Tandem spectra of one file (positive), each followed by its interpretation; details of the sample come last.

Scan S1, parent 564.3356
79.054 11 C6H7+
83.085 27 C6H11+
95.086 12 C7H11+
97.065 16 C6H9O+
97.101 57 C7H13+
107.085 17 C8H11+
111.080 26 C7H11O+
115.075 8 C6H11O2+
125.059 22 C7H9O2+
125.096 96 C8H13O+
129.090 10 C7H13O2+
135.080 10 C9H11O+
143.070 56 C7H11O3+
143.106 9 C8H15O2+
153.091 20 C9H13O2+
161.081 12 C7H13O4+
171.101 21 C9H15O3+
175.096 27 C8H15O4+
189.112 100 C9H17O4+
199.096 26 C10H15O4+
213.112 21 C11H17O4+
217.107 11 C10H17O5+
227.128 99 C12H19O4+
231.122 8 C11H19O5+
245.139 40 C12H21O5+
341.195 24 C18H29O6+
359.208 28
369.227 38 C20H33O6+
373.223 9 C19H33O7+
387.197 13
387.239 25 C20H35O7+
397.220 9
401.216 11 C20H33O8+
415.232 10 C21H35O8+
511.288 28 C27H43O9+
529.299 21 C27H45O10+
Assignment: Ion formula probably C27H50NO11+. Elutes at 286 s.

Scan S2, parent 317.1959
81.070 86 C6H9+
83.049 43 C5H7O+
91.054 52 C7H7+
93.070 48 C7H9+
95.049 49 C6H7O+
95.085 68 C7H11+
97.065 47 C6H9O+
99.044 41 C5H7O2+
105.070 71 C8H9+
107.085 80 C8H11+
109.065 53 C7H9O+
109.101 42 C8H13+
111.081 45 C7H11O+
119.085 97 C9H11+
121.065 66 C8H9O+
121.101 46 C9H13+
123.080 65 C8H11O+
125.096 41 C8H13O+
131.085 54 C10H11+
133.101 93 C10H13+
145.101 84 C11H13+
147.080 45 C10H11O+
147.117 43 C11H15+
149.096 79 C10H13O+
151.112 57 C10H15O+
157.101 64 C12H13+
159.116 67 C12H15+
171.116 75 C13H15+
173.096 44 C12H13O+
173.132 83 C13H17+
175.112 41
179.107 38
189.126 70 C13H17O+
213.164 37
259.165 54
299.200 100
Assignment: Ion formula probably C16H29O6+. This scan alone may not settle the call. Elutes at 275 s.

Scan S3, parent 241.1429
79.054 27 C6H7+
81.070 30 C6H9+
83.049 10 C5H7O+
93.070 51 C7H9+
95.049 12 C6H7O+
95.085 29 C7H11+
99.044 22 C5H7O2+
99.080 30 C6H11O+
105.070 15 C8H9+
107.085 42 C8H11+
109.065 13 C7H9O+
109.101 16 C8H13+
111.080 15 C7H11O+
121.101 52 C9H13+
125.096 18 C8H13O+
131.085 66 C10H11+
133.101 13 C10H13+
135.081 18 C9H11O+
135.117 11 C10H15+
139.112 11 C9H15O+
143.085 25 C11H11+
145.101 22 C11H13+
147.116 14 C11H15+
149.096 100 C10H13O+
157.101 34 C12H13+
159.117 30 C12H15+
167.106 10 C10H15O2+
171.117 54
181.122 17 C11H17O2+
185.132 69
195.101 13 C11H15O3+
199.148 70
213.112 76 C11H17O4+
213.164 11
223.133 18 C13H19O3+
223.169 23
Assignment: Ion formula probably C13H21O4+. Elutes at 273 s.

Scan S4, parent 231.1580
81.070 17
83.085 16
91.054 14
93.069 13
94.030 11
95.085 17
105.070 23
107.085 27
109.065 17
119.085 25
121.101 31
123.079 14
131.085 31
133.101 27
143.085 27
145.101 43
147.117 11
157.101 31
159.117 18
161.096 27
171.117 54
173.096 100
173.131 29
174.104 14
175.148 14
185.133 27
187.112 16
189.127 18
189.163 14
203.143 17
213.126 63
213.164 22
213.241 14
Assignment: Ion formula probably C12H23O4+. This scan alone may not settle the call. Elutes at 283 s.

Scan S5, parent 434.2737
79.055 5 C6H7+
81.070 5 C6H9+
83.049 3
83.086 8 C6H11+
93.070 6 C7H9+
95.085 5 C7H11+
97.101 28 C7H13+
107.086 12 C8H11+
109.101 47 C8H13+
111.080 5 C7H11O+
125.096 48 C8H13O+
135.080 7 C9H11O+
137.096 3
143.107 6 C8H15O2+
155.106 7 C9H15O2+
171.101 12 C9H15O3+
173.117 15 C9H17O3+
189.112 37 C9H17O4+
227.127 100 C12H19O4+
229.143 27 C12H21O4+
245.138 28 C12H21O5+
336.186 5
399.237 88 C21H35O7+
416.245 3
Assignment: C21H40NO8+; most likely C21H36O8 as [M+NH4]+. No structure assigned. Elutes at 281 s.

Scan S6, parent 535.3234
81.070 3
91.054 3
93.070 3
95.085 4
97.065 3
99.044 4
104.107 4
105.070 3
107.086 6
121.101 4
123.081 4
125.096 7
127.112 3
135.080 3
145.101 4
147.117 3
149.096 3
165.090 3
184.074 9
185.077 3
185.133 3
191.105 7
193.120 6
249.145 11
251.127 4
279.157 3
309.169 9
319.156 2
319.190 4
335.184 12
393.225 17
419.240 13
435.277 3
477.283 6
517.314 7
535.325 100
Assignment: Losses from the precursor: H2O to 517.314. Small ions: 149.096 C10H13O+, 147.117 C11H15+, 145.101 C11H13+, 135.080 C9H11O+, 127.112 C8H15O+, 125.096 C8H13O+, 123.081 C8H11O+, 121.101 C9H13+, 107.086 C8H11+, 105.070 C8H9+, 104.107 C5H14NO+, 99.044 C5H7O2+, 97.065 C6H9O+, 95.085 C7H11+, 93.070 C7H9+, 91.054 C7H7+, 81.070 C6H9+. Commonly read as 104.107 (choline), 91.054 (benzyl or tropylium), though other structures fit. Elutes at 284 s.

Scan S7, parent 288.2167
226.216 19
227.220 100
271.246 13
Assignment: The ion is C15H30NO4+. This scan alone may not settle the call. Some main peaks are unassigned, so the spectrum may be mixed. Elutes at 271 s.

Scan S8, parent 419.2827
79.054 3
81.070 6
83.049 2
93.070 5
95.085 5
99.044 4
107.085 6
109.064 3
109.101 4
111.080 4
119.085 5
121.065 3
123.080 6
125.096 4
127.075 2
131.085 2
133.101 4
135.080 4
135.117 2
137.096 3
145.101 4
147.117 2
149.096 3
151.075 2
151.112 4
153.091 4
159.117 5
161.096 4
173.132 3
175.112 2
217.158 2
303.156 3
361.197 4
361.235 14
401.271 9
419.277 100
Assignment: Small ions: 173.132 C13H17+, 159.117 C12H15+, 153.091 C9H13O2+, 151.112 C10H15O+, 151.075 C9H11O2+, 149.096 C10H13O+, 147.117 C11H15+, 145.101 C11H13+, 137.096 C9H13O+, 135.117 C10H15+, 135.080 C9H11O+, 133.101 C10H13+, 131.085 C10H11+, 125.096 C8H13O+, 123.080 C8H11O+, 121.065 C8H9O+, 119.085 C9H11+, 111.080 C7H11O+, 109.101 C8H13+, 109.064 C7H9O+, 107.085 C8H11+, 99.044 C5H7O2+, 95.085 C7H11+, 93.070 C7H9+, 83.049 C5H7O+, 81.070 C6H9+, 79.054 C6H7+. Elutes at 278 s.

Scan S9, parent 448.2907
79.054 4 C6H7+
81.070 18 C6H9+
83.049 20 C5H7O+
83.086 12 C6H11+
85.065 3
91.054 4
93.070 10 C7H9+
95.085 6 C7H11+
97.101 31 C7H13+
99.044 3
101.060 3
105.070 4 C8H9+
107.086 13 C8H11+
109.064 3
109.101 9 C8H13+
111.080 5 C7H11O+
123.117 39 C9H15+
125.096 45 C8H13O+
127.075 5 C7H11O2+
133.101 17 C10H13+
135.080 8 C9H11O+
151.111 6 C10H15O+
153.091 8 C9H13O2+
169.121 4
171.101 7 C9H15O3+
187.133 25 C10H19O3+
189.112 40 C9H17O4+
227.127 100 C12H19O4+
243.159 23 C13H23O4+
245.138 36 C12H21O5+
413.253 68 C22H37O7+
Assignment: Ion formula probably C22H42NO8+. Elutes at 284 s.

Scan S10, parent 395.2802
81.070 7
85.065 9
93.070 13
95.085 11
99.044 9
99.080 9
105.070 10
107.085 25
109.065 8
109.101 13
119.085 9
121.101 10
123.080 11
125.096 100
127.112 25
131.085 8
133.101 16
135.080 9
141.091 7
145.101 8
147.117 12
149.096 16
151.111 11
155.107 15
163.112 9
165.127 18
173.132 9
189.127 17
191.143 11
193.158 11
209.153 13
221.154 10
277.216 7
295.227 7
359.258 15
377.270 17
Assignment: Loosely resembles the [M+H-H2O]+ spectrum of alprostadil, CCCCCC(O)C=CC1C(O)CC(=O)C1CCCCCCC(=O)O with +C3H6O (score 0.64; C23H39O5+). Ranked ion formulas (unconfirmed): C23H39O5+ (score 0.74, explains 100%); C24H35N4O+ (score 0.26, explains 82%). Assuming C23H39O5+: main product ions: 377.270 C23H37O4+, 359.258 C23H35O3+, 295.227 C18H31O3+, 277.216 C18H29O2+, 221.154 C14H21O2+, 209.153 C13H21O2+, 193.158 C13H21O+, 191.143 C13H19O+, 189.127 C13H17O+, 173.132 C13H17+, 165.127 C11H17O+, 163.112 C11H15O+, 155.107 C9H15O2+, 151.111 C10H15O+, 149.096 C10H13O+, 147.117 C11H15+, 145.101 C11H13+, 141.091 C8H13O2+, 135.080 C9H11O+, 133.101 C10H13+, 131.085 C10H11+, 127.112 C8H15O+, 125.096 C8H13O+, 123.080 C8H11O+, 121.101 C9H13+, 119.085 C9H11+, 109.101 C8H13+, 109.065 C7H9O+, 107.085 C8H11+, 105.070 C8H9+, 99.080 C6H11O+, 99.044 C5H7O2+, 95.085 C7H11+, 93.070 C7H9+, 85.065 C5H9O+, 81.070 C6H9+. Losses from the precursor: H2O to 377.270, 2 H2O to 359.258. Elutes at 276 s.

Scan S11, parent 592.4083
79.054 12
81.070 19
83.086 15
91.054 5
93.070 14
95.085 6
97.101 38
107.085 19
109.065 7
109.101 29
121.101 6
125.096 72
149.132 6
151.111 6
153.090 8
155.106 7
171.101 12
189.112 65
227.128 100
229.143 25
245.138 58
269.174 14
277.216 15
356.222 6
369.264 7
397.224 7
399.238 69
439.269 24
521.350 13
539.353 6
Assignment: Ranked ion formulas (unconfirmed): C34H55N3NaO4+ (score 0.08, explains 100%). Small ions: 155.106 C9H15O2+, 149.132 C11H17+, 125.096 C8H13O+, 121.101 C9H13+, 109.101 C8H13+, 109.065 C7H9O+, 107.085 C8H11+, 97.101 C7H13+, 95.085 C7H11+, 93.070 C7H9+, 91.054 C7H7+, 83.086 C6H11+, 81.070 C6H9+, 79.054 C6H7+. Elutes at 289 s.

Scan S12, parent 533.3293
81.069 21 C6H9+
83.086 80 C6H11+
93.070 16 C7H9+
95.049 11 C6H7O+
95.085 17 C7H11+
97.065 12 C6H9O+
97.101 66 C7H13+
107.085 41 C8H11+
109.065 14 C7H9O+
111.080 38 C7H11O+
121.101 12 C9H13+
123.080 16 C8H11O+
125.096 100 C8H13O+
129.091 23 C7H13O2+
135.080 12 C9H11O+
139.075 11 C8H11O2+
143.106 13 C8H15O2+
153.091 15 C9H13O2+
157.086 16 C8H13O3+
157.103 11
167.107 11 C10H15O2+
171.102 16 C9H15O3+
175.096 36 C8H15O4+
189.112 62 C9H17O4+
199.131 13
217.143 36 C11H21O4+
227.127 18 C12H19O4+
245.138 25 C12H21O5+
277.179 12 C17H25O3+
355.213 27
370.379 11
373.221 34 C19H33O7+
387.236 40 C20H35O7+
417.222 13
433.254 12
515.316 30
Assignment: Ion formula probably C27H49O10+. Elutes at 290 s.

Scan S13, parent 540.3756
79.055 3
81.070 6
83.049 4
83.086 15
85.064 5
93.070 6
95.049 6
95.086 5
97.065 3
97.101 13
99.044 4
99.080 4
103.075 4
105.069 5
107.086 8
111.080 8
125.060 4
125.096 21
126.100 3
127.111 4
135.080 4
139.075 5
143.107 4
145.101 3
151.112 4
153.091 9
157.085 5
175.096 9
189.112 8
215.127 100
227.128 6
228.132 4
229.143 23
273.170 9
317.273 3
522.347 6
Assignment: Ranked ion formulas (unconfirmed): C26H54NO10+ (score 0.21, explains 96%). Small ions: 157.085 C8H13O3+, 125.096 C8H13O+, 111.080 C7H11O+, 107.086 C8H11+, 97.101 C7H13+, 95.086 C7H11+, 95.049 C6H7O+, 93.070 C7H9+, 83.086 C6H11+, 81.070 C6H9+. Elutes at 291 s.

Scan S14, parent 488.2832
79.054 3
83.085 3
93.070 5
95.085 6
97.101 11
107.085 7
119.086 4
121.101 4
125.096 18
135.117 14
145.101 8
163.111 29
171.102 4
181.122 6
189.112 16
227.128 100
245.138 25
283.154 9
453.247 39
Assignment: Ranked ion formulas (unconfirmed): C24H42NO9+ (score 0.22, explains 100%). Losses from the precursor: H2O + NH3 to 453.247. Small ions: 163.111 C11H15O+, 145.101 C11H13+, 135.117 C10H15+, 125.096 C8H13O+, 107.085 C8H11+, 97.101 C7H13+, 95.085 C7H11+, 93.070 C7H9+. Elutes at 285 s.

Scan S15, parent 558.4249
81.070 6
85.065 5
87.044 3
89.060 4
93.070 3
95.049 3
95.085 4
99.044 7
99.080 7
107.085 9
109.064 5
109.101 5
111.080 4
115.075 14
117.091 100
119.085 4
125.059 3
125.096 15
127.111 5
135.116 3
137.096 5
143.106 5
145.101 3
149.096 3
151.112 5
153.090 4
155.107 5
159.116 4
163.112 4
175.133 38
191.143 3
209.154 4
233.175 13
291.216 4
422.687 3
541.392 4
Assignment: Ranked ion formulas (unconfirmed): C33H56N3O4+ (score 0.13, explains 100%). Small ions: 155.107 C9H15O2+, 125.096 C8H13O+, 117.091 C6H13O2+, 115.075 C6H11O2+, 109.101 C8H13+, 109.064 C7H9O+, 107.085 C8H11+, 99.080 C6H11O+, 99.044 C5H7O2+, 81.070 C6H9+. Elutes at 278 s.

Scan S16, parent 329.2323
79.054 28 C6H7+
81.070 51 C6H9+
85.028 24 C4H5O2+
91.054 29 C7H7+
93.070 49 C7H9+
95.049 35 C6H7O+
95.085 88 C7H11+
97.101 30 C7H13+
105.069 40 C8H9+
107.085 53 C8H11+
109.101 54 C8H13+
111.081 23 C7H11O+
119.085 43 C9H11+
121.101 31 C9H13+
123.080 62 C8H11O+
125.096 100 C8H13O+
131.085 26 C10H11+
133.101 31 C10H13+
135.080 42 C9H11O+
141.091 29 C8H13O2+
145.101 44 C11H13+
149.096 43 C10H13O+
159.116 23 C12H15+
161.096 44 C11H13O+
165.111 23 C7H17O4+
173.096 27 C12H13O+
183.117 27
185.132 27
189.111 37 C9H17O4+
195.998 23
199.110 31
201.163 30 C15H21+
225.126 47
283.168 36
293.209 27
311.165 33
Assignment: C18H33O5+; most likely C18H32O5 as [M+H]+. No structure assigned. This scan alone may not settle the call. Elutes at 266 s.

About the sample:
Organism listed for the study: Homo sapiens
Acquired on: Q Exactive
Setting: house
Material: surface swab
Extract: ethanol
Study: Homechem LCMS data
Keywords: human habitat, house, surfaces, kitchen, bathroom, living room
